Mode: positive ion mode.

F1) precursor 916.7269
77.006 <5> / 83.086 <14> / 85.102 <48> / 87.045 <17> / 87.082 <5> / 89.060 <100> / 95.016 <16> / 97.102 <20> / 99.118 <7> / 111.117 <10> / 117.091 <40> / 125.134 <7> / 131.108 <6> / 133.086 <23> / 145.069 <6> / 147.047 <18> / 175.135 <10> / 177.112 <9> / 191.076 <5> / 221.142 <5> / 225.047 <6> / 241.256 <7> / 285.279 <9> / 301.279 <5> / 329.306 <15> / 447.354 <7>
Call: By mass alone: 133.086 C6H13O3+, 117.091 C6H13O2+, 111.117 C8H15+, 97.102 C7H13+, 89.060 C4H9O2+, 87.045 C4H7O2+, 85.102 C6H13+, 83.086 C6H11+. It comes off at 6.6 min.

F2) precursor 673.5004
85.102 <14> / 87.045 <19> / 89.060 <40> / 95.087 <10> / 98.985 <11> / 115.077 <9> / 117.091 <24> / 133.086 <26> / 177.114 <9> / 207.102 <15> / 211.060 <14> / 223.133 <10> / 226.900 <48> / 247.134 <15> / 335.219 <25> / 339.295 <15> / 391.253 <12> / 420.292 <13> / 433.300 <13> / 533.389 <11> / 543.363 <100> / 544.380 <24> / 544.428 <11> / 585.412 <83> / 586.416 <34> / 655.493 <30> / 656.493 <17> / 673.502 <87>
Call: Tentative composition C39H70NaO7+. Another ion of the same compound would help confirm this. It comes off at 6.6 min.

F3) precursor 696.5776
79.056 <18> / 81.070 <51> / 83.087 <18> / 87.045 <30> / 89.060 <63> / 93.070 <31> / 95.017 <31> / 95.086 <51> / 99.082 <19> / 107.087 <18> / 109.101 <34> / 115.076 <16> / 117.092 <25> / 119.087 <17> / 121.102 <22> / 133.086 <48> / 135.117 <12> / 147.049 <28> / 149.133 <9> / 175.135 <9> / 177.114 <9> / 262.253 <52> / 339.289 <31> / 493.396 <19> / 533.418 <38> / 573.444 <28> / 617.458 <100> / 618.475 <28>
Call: Tentative composition C41H78NO7+. (p = 0.82). It comes off at 6.6 min.
Peak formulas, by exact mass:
  339.289 = C21H39O3+
  262.253 = C18H32N+
  149.133 = C11H17+
  135.117 = C10H15+
  115.076 = C6H11O2+
  109.101 = C8H13+
  95.086 = C7H11+
  93.070 = C7H9+
  87.045 = C4H7O2+
  81.070 = C6H9+

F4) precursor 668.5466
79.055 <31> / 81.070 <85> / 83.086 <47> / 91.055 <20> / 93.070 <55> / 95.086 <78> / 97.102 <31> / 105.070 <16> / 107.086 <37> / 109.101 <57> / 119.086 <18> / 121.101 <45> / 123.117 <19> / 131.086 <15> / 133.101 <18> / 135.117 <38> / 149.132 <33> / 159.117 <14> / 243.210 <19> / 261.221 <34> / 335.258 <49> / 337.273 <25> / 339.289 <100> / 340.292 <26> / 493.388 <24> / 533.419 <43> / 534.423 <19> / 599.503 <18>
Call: Tentative composition C39H74NO7+. It comes off at 6.6 min.
Peak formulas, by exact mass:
  493.388 = C30H53O5+
  339.289 = C21H39O3+
  337.273 = C21H37O3+
  335.258 = C21H35O3+
  261.221 = C18H29O+
  243.210 = C18H27+
  159.117 = C12H15+
  149.132 = C11H17+
  135.117 = C10H15+
  133.101 = C10H13+
  131.086 = C10H11+
  123.117 = C9H15+
  121.101 = C9H13+
  119.086 = C9H11+
  109.101 = C8H13+
  107.086 = C8H11+
  105.070 = C8H9+
  97.102 = C7H13+
  95.086 = C7H11+
  93.070 = C7H9+
  91.055 = C7H7+
  83.086 = C6H11+
  81.070 = C6H9+
  79.055 = C6H7+

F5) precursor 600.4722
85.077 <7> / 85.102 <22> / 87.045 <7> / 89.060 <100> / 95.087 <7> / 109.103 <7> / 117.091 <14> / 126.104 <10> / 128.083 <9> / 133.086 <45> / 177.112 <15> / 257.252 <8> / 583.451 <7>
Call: By mass alone: 133.086 C6H13O3+, 117.091 C6H13O2+, 89.060 C4H9O2+, 85.102 C6H13+. It comes off at 6.6 min.

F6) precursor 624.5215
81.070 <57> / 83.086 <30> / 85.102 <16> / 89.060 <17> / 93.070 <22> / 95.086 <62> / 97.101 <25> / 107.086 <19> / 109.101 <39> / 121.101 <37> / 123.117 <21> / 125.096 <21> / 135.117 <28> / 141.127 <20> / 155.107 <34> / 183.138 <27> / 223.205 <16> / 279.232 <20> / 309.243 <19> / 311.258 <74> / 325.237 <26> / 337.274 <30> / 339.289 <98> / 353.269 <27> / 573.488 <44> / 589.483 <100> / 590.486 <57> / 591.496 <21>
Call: Tentative composition C37H70NO6+. It comes off at 6.7 min.
Peak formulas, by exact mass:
  589.483 = C37H65O5+
  353.269 = C21H37O4+
  339.289 = C21H39O3+
  337.274 = C21H37O3+
  325.237 = C19H33O4+
  311.258 = C19H35O3+
  309.243 = C19H33O3+
  279.232 = C18H31O2+
  223.205 = C15H27O+
  183.138 = C11H19O2+
  155.107 = C9H15O2+
  141.127 = C9H17O+
  135.117 = C10H15+
  125.096 = C8H13O+
  123.117 = C9H15+
  121.101 = C9H13+
  109.101 = C8H13+
  107.086 = C8H11+
  97.101 = C7H13+
  95.086 = C7H11+
  93.070 = C7H9+
  85.102 = C6H13+
  83.086 = C6H11+
  81.070 = C6H9+

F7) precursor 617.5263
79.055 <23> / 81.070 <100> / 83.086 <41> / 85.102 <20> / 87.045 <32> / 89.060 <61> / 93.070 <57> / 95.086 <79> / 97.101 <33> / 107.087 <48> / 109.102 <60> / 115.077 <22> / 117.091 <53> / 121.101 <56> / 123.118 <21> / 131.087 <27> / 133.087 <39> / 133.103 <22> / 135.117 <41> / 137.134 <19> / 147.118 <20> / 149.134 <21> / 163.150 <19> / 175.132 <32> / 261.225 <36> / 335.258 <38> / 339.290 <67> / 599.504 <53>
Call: Tentative composition C38H74KO3+. Another ion of the same compound would help confirm this. (p = 0.57). It comes off at 6.8 min.
Peak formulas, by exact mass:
  339.290 = C21H39O3+
  175.132 = C9H19O3+
  135.117 = C10H15+
  121.101 = C9H13+
  117.091 = C6H13O2+
  109.102 = C8H13+
  97.101 = C7H13+
  95.086 = C7H11+
  93.070 = C7H9+
  83.086 = C6H11+
  81.070 = C6H9+
  79.055 = C6H7+

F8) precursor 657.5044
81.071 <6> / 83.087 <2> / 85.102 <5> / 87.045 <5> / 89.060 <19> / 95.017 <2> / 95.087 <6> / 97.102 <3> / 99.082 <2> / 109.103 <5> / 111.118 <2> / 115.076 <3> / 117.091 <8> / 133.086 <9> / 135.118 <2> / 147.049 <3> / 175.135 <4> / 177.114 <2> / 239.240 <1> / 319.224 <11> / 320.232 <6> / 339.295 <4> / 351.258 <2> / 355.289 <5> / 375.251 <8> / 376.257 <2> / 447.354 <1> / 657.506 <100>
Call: Tentative composition C39H70NaO6+. It comes off at 6.8 min.
Peak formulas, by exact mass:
  657.506 = C39H70NaO6+ (precursor)
  375.251 = C21H36NaO4+
  319.224 = C18H32NaO3+
  117.091 = C6H13O2+
  115.076 = C6H11O2+
  97.102 = C7H13+

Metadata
Listed for the study as a whole: Homo sapiens, environmental samples
Instrument: Orbitrap (Q-Exactive)
Study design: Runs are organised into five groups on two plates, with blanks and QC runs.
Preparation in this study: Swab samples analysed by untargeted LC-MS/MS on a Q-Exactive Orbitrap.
Material: swab
Repository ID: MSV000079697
